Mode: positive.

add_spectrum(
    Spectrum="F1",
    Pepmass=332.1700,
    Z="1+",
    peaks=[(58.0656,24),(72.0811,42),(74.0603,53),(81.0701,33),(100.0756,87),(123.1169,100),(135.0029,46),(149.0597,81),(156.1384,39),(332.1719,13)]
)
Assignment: Mass differences fit C6H8O6 to 156.1384. Assigned ions: 123.1169 C9H15+, 100.0756 C5H10NO+. Tentative composition C15H26NO7+. (p = 0.64). Elutes at 3.1 min.

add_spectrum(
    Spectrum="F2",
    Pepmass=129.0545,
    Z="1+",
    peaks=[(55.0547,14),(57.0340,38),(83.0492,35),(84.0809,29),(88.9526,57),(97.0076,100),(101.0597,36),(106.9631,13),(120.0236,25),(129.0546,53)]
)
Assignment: Mass differences fit CO to 101.0597, CH2O2 to 83.0492, C2H2O3 to 55.0547. Fragments with one fitting formula: 101.0597 C5H9O2+, 83.0492 C5H7O+, 57.0340 C3H5O+. Elutes at 3.1 min.

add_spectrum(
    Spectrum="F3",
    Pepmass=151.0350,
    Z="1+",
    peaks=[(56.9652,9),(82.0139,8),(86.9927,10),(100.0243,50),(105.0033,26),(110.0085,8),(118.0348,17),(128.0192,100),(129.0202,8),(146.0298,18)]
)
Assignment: Probably not a sample metabolite as such: magnesium adduct ion, MgC5H7N2O2+. This scan alone may not settle the call. (p = 0.77). Elutes at 3.1 min.

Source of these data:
Instrument: Q Exactive
Study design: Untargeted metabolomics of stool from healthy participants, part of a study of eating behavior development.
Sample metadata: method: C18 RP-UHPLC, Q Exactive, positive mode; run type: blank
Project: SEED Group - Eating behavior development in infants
